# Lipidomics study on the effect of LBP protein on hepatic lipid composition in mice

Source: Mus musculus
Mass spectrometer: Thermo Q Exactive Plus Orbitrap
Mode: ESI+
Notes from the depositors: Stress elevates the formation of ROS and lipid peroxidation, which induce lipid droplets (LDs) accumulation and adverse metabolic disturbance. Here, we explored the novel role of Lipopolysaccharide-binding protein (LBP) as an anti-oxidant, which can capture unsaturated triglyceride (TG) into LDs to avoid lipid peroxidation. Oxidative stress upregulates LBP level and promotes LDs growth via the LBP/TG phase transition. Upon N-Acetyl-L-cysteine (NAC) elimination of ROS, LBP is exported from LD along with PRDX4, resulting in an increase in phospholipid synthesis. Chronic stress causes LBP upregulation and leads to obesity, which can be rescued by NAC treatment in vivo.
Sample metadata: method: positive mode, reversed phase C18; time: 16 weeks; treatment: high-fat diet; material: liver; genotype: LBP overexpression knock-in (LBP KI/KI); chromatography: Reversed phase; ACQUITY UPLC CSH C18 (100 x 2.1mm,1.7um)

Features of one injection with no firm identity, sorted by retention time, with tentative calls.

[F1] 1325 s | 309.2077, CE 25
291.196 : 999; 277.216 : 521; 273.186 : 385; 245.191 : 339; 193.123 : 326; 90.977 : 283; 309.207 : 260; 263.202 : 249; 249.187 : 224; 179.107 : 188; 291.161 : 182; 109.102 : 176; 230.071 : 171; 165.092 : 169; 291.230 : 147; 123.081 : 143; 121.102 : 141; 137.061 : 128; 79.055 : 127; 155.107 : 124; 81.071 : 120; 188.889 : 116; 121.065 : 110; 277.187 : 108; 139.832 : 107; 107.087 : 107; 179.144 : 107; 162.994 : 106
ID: The ion is C18H29O4+. This ion alone may not settle the call. The spectrum may be mixed.

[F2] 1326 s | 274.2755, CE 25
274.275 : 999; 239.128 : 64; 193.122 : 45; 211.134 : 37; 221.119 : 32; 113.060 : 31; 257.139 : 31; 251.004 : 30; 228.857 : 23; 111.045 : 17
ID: Tentative composition C16H36NO2+. The spectrum may be mixed.

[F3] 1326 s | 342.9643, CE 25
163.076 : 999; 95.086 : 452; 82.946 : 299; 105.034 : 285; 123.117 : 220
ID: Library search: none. No confident formula. Fragments with one fitting formula: 123.117 C9H15+, 95.086 C7H11+. The spectrum may be mixed.
